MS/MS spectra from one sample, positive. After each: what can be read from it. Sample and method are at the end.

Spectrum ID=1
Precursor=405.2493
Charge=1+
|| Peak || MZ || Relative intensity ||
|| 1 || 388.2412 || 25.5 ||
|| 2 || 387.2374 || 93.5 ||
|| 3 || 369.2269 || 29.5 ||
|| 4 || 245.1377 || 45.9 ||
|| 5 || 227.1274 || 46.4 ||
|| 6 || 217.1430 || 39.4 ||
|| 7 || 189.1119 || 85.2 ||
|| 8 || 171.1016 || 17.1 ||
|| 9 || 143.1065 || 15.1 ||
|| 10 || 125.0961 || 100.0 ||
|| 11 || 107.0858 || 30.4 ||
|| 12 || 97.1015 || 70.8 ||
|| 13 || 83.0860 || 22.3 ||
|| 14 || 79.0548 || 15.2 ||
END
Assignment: Tentative composition C20H37O8+. Observed at 3.9 min.
Peak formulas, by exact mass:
387.2374 C20H35O7+ (loss of H2O)
369.2269 C20H33O6+ (loss of 2 H2O)
245.1377 C12H21O5+
227.1274 C12H19O4+
217.1430 C11H21O4+
189.1119 C9H17O4+
171.1016 C9H15O3+
143.1065 C8H15O2+
107.0858 C8H11+
97.1015 C7H13+
83.0860 C6H11+
79.0548 C6H7+

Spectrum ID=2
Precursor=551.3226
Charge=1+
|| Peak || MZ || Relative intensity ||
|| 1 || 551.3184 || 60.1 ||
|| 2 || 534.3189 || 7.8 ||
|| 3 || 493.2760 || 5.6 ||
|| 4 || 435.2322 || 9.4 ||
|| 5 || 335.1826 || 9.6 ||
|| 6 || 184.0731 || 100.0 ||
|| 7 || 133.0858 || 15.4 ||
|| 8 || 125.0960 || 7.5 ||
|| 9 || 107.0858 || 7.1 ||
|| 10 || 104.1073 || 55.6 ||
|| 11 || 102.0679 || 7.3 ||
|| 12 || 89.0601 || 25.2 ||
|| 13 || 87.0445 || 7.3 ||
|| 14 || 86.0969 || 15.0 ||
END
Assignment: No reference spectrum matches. No formula scored well. By mass alone: 133.0858 C6H13O3+, 107.0858 C8H11+, 104.1073 C5H14NO+, 89.0601 C4H9O2+, 87.0445 C4H7O2+, 86.0969 C5H12N+. Commonly read as 133.0858 (polyethylene glycol unit), 104.1073 (choline), 89.0601 (polyethylene glycol unit), though other structures fit. Observed at 3.9 min.

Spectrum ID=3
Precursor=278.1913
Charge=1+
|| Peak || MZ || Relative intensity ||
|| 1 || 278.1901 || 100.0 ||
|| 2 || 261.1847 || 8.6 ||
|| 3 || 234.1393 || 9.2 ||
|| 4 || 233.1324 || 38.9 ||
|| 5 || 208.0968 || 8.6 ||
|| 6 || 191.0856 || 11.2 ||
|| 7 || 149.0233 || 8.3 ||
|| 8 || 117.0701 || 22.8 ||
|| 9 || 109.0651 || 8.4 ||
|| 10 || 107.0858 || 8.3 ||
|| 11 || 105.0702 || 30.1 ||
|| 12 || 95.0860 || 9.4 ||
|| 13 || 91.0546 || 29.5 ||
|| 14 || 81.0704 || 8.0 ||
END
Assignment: The ion is C20H24N+. Likely class: Dibenzocycloheptenes. A better scan would help confirm this. Estimated probability 0.96. Observed at 4.0 min.
Peak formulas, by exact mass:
278.1901 precursor
234.1393 C18H18+•
233.1324 C18H17+ (loss of C2H7N)
191.0856 C15H11+ (loss of C5H13N)
117.0701 C9H9+
107.0858 C8H11+
105.0702 C8H9+
95.0860 C7H11+
91.0546 C7H7+
81.0704 C6H9+

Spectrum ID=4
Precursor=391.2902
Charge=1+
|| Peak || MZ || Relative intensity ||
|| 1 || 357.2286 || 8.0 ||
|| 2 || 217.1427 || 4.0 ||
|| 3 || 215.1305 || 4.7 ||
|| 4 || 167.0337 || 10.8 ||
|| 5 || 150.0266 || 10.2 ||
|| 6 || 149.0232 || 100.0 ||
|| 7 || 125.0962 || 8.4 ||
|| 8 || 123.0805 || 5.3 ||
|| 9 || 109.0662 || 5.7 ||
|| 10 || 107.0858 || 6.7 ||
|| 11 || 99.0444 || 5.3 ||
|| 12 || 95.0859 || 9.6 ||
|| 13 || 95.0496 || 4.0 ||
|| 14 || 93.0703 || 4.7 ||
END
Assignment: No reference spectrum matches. No formula scored well. By mass alone: 123.0805 C8H11O+, 107.0858 C8H11+, 99.0444 C5H7O2+, 95.0859 C7H11+. Observed at 3.9 min.

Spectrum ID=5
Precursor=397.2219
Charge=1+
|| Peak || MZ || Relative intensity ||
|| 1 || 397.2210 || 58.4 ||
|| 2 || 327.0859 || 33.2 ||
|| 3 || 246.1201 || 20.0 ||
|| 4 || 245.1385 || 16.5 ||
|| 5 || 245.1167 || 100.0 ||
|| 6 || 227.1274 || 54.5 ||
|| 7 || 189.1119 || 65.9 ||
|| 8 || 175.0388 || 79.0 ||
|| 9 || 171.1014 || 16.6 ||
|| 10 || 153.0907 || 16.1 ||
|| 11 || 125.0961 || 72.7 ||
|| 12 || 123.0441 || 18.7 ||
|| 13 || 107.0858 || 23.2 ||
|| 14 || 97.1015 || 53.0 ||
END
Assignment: Tentative composition C21H33O7+. Another ion of the same compound would help confirm this. Estimated probability 0.90. Observed at 4.0 min.
Peak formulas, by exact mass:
397.2210 precursor
245.1385 C12H21O5+
227.1274 C12H19O4+
189.1119 C9H17O4+
175.0388 C10H7O3+
171.1014 C9H15O3+
153.0907 C9H13O2+
123.0441 C7H7O2+
107.0858 C8H11+
97.1015 C7H13+

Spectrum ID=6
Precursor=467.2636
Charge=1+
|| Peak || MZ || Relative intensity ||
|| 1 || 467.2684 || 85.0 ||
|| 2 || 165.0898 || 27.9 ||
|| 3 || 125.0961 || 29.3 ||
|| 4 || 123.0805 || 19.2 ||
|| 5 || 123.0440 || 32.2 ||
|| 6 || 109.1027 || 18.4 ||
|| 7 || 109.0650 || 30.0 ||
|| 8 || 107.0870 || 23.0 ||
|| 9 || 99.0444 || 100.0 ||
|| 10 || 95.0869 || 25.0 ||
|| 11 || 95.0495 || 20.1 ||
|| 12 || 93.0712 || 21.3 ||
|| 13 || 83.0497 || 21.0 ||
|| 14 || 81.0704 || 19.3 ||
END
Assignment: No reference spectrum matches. No formula scored well. By mass alone: 123.0805 C8H11O+, 123.0440 C7H7O2+, 109.0650 C7H9O+, 99.0444 C5H7O2+, 95.0495 C6H7O+, 83.0497 C5H7O+, 81.0704 C6H9+. Observed at 3.9 min.

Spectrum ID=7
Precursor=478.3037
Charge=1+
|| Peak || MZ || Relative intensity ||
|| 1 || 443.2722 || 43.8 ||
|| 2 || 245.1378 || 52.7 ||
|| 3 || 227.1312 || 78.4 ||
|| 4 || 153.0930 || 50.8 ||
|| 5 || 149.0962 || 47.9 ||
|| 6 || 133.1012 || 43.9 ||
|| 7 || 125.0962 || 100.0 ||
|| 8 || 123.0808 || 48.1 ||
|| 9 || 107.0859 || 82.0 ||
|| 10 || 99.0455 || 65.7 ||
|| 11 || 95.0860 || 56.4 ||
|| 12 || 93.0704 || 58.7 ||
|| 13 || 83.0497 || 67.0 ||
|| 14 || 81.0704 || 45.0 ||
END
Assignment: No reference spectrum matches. No formula scored well. By mass alone: 149.0962 C10H13O+, 133.1012 C10H13+, 123.0808 C8H11O+, 107.0859 C8H11+, 95.0860 C7H11+, 93.0704 C7H9+, 83.0497 C5H7O+, 81.0704 C6H9+. Observed at 4.0 min.

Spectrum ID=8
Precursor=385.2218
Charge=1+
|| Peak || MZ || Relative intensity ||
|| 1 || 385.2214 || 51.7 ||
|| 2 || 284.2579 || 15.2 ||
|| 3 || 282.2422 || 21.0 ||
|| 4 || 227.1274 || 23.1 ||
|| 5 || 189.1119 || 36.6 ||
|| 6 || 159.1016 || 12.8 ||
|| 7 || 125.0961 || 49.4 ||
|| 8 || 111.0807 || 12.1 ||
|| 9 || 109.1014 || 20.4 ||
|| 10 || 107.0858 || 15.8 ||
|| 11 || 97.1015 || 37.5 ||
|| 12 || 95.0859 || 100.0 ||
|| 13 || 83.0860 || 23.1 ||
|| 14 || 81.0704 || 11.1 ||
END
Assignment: Tentative composition C20H33O7+. Another ion of the same compound would help confirm this. Estimated probability 0.89. Observed at 4.0 min.
Peak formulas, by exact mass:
385.2214 precursor
227.1274 C12H19O4+
189.1119 C9H17O4+
159.1016 C8H15O3+
111.0807 C7H11O+
109.1014 C8H13+
107.0858 C8H11+
97.1015 C7H13+
95.0859 C7H11+
83.0860 C6H11+
81.0704 C6H9+

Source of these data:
Source given for the study: environmental samples
Acquired on: Q Exactive
Sample metadata: extract: 50% ethanol swab; setting: roommates apartment; material: surface swab
Title: MS Human Habitat Group 4
Keywords: Room, floor, furniture, environment
